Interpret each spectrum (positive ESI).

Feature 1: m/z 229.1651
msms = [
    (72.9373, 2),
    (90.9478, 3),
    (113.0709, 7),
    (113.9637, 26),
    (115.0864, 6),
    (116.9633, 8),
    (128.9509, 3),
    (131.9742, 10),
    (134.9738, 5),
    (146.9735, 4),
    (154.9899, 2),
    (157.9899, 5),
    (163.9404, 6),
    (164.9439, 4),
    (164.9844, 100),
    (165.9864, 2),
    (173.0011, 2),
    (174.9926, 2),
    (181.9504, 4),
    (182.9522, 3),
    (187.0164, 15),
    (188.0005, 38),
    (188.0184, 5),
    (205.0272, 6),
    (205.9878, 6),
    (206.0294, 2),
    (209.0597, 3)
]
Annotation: The ion is C10H21N4O2+. This scan alone may not settle the call. Some main peaks are unassigned, so the spectrum may be mixed. It comes off at 12.5 min.

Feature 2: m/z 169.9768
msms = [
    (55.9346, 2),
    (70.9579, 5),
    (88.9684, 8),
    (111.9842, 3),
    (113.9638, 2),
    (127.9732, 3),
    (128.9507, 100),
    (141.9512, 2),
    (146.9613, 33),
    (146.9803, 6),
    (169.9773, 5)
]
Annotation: Likely inorganic or metal-containing ion. It comes off at 12.5 min.

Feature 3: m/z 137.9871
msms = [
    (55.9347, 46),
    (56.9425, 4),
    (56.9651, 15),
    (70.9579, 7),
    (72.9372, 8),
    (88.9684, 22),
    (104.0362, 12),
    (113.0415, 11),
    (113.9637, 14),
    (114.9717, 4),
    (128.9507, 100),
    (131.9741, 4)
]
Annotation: Likely inorganic or metal-containing ion. It comes off at 12.5 min.

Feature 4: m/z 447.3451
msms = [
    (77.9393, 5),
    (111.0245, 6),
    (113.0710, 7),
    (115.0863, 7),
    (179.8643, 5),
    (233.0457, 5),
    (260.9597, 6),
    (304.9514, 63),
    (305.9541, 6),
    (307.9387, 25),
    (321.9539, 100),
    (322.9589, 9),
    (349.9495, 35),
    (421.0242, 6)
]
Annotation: Small ions: 115.0863 C5H11N2O+, 113.0710 C5H9N2O+. No confident formula. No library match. It comes off at 12.5 min.

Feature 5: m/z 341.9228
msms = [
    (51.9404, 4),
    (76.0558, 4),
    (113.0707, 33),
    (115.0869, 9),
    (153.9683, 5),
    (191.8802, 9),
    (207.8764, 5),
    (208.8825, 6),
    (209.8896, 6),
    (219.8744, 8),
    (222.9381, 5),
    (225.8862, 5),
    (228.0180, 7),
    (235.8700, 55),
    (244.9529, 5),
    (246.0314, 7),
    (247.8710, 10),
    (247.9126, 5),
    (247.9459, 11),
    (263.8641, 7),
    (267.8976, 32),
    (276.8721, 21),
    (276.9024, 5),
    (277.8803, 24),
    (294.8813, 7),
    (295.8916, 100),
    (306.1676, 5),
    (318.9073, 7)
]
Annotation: Likely inorganic or metal-containing ion. It comes off at 12.5 min.

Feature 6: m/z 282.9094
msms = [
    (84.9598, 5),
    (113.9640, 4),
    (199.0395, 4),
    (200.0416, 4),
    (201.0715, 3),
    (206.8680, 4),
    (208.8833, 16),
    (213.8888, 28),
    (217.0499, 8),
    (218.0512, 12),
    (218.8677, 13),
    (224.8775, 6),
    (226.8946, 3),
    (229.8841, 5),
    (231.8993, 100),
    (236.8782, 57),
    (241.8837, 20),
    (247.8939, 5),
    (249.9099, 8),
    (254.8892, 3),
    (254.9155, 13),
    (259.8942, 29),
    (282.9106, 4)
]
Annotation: Likely inorganic or metal-containing ion. It comes off at 12.5 min.

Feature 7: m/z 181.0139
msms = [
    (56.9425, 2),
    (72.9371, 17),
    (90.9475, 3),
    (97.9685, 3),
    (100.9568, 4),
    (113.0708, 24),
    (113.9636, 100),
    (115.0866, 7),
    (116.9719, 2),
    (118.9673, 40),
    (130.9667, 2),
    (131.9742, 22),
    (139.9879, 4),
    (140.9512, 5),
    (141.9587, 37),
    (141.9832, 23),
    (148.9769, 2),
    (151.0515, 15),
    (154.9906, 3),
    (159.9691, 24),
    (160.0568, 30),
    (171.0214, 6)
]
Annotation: Likely inorganic or metal-containing ion. This scan alone may not settle the call. It comes off at 12.4 min.

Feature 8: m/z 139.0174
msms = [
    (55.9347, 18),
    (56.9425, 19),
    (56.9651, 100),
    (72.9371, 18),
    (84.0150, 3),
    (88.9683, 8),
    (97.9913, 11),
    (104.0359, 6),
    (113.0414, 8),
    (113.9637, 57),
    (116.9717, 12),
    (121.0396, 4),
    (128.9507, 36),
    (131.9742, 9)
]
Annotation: Likely inorganic or metal-containing ion. It comes off at 12.5 min.

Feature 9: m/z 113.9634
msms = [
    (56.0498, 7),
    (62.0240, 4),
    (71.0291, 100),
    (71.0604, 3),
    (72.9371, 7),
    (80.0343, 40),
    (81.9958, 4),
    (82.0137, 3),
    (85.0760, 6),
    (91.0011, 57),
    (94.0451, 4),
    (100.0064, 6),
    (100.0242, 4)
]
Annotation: Probably not a sample metabolite as such: iron adduct ion, FeC2H4NO+. This scan alone may not settle the call. It comes off at 12.6 min.

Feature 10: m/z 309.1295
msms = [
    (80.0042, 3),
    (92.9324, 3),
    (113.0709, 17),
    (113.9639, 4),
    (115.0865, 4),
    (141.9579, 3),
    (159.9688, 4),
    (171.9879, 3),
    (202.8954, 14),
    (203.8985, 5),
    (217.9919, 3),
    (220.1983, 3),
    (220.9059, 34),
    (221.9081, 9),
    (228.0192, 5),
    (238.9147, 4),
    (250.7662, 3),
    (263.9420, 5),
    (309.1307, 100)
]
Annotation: Small ions: 115.0865 C5H11N2O+, 113.0709 C5H9N2O+. No confident formula. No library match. It comes off at 12.5 min.

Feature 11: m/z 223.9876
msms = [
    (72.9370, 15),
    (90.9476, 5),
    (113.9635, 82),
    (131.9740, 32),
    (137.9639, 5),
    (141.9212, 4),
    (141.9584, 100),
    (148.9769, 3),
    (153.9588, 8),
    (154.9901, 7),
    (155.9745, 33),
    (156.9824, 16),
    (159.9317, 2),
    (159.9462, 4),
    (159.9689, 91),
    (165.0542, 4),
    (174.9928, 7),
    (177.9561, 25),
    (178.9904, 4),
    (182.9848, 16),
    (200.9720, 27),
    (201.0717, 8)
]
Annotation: Likely inorganic or metal-containing ion. It comes off at 12.4 min.

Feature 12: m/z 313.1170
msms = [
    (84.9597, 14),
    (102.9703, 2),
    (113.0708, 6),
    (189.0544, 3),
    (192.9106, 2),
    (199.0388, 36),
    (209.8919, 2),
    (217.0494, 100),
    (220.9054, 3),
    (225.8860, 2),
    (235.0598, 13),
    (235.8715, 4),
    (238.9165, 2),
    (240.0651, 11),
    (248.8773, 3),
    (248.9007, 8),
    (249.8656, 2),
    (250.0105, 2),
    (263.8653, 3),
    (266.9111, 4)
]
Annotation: Candidate ion formulas, none certain: C17H17N2O4+, score 0.56. If right, neutral C17H16N2O4, [M+H]+. Assuming C17H17N2O4+: fragments: 240.0651 C14H10NO3+, 217.0494 C12H9O4+, 199.0388 C12H7O3+, 113.0708 C5H9N2O+. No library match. It comes off at 12.4 min.

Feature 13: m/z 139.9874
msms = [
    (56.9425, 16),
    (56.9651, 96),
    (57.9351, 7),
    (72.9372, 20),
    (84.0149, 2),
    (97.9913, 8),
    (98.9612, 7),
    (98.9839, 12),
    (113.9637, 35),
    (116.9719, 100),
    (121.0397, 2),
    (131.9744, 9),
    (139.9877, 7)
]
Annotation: Likely inorganic or metal-containing ion. It comes off at 12.5 min.

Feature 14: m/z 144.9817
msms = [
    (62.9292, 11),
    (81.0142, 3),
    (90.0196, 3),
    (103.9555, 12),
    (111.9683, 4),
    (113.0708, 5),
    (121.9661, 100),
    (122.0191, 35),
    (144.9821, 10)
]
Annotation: Likely inorganic or metal-containing ion. It comes off at 12.4 min.

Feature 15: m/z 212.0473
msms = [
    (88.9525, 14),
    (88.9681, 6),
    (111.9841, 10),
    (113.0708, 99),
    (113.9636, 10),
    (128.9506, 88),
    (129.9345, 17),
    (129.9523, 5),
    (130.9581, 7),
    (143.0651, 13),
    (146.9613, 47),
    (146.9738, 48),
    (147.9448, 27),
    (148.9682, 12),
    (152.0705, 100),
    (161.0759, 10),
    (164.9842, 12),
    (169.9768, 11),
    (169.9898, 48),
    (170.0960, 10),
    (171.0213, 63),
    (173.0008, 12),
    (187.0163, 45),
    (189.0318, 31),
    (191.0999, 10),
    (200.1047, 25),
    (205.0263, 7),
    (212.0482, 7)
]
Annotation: Probably not a sample metabolite as such: iron adduct ion, FeC7H14N3O+. It comes off at 12.4 min.

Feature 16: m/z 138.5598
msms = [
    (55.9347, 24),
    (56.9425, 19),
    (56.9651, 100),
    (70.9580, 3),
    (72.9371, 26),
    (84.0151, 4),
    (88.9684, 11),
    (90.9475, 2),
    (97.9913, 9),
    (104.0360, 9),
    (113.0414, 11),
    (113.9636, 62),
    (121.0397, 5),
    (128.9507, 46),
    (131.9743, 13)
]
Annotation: Likely inorganic or metal-containing ion. It comes off at 12.4 min.

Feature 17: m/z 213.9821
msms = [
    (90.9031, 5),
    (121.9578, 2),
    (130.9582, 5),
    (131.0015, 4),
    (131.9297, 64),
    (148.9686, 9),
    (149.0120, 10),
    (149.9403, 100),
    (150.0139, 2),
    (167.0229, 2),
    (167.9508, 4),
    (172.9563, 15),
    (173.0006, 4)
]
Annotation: Likely inorganic or metal-containing ion. It comes off at 12.5 min.

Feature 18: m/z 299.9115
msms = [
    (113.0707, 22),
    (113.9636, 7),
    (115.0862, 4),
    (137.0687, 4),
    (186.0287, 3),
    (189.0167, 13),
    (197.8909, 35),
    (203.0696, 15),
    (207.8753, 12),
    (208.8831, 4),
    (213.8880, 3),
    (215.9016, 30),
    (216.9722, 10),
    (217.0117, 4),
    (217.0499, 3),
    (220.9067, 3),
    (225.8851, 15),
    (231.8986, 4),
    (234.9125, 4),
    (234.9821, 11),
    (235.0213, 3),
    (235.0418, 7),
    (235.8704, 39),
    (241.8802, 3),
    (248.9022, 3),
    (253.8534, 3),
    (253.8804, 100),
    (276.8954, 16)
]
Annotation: Likely inorganic or metal-containing ion. It comes off at 12.4 min.

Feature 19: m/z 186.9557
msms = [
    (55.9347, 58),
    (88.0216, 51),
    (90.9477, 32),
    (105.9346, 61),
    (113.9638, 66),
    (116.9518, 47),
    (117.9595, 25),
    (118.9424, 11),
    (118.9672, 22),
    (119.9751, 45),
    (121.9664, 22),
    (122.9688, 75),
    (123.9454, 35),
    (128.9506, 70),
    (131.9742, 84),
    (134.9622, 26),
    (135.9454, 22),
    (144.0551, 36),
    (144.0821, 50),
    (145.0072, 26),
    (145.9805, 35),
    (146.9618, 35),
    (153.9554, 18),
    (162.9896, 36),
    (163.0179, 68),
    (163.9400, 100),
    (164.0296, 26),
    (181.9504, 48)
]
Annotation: Likely inorganic or metal-containing ion. It comes off at 12.5 min.

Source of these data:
Organism: Elephas maximus
Mass spectrometer: Q Exactive
Run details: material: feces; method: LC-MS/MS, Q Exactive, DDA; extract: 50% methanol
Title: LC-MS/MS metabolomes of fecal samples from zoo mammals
